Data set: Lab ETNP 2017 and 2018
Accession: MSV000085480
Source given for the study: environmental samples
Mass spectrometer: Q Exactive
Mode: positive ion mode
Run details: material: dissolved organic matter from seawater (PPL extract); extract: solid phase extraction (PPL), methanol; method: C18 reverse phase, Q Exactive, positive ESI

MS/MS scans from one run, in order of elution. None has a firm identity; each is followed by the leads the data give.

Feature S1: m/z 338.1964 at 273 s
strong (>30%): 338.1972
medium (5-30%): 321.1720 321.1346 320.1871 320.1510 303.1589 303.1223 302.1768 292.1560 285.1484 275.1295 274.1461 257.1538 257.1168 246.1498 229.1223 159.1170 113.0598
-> Ion formula C18H28NO5+; adduct and structure open.

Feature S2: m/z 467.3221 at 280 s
strong (>30%): 467.3230 [C24H43N4O5+ (precursor)] 210.1489 [C12H20NO2+] 114.0914 [C6H12NO+]
medium (5-30%): 449.3123 [C24H41N4O4+ loss of H2O] 354.2390 [C18H32N3O4+] 340.2596 [C18H34N3O3+] 337.2121 [C18H29N2O4+] 336.2280 [C18H30N3O3+] 241.1547 [C12H21N2O3+] 228.1595 [C12H22NO3+] 227.1756 [C12H23N2O2+] 224.1281 [C12H18NO3+] 209.1649 [C12H21N2O+] 182.1540 [C11H20NO+] 140.0706 [C7H10NO2+] 128.0706 [C6H10NO2+] 111.0441 [C6H7O2+] 100.1121 [C6H14N+]
-> Likely formula C24H42N4O5 ([M+H]+, ion C24H43N4O5+). Estimated probability 0.82.

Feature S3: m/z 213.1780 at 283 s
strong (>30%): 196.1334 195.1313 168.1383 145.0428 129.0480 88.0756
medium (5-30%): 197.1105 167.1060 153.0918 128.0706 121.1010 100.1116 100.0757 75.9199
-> Unassigned.
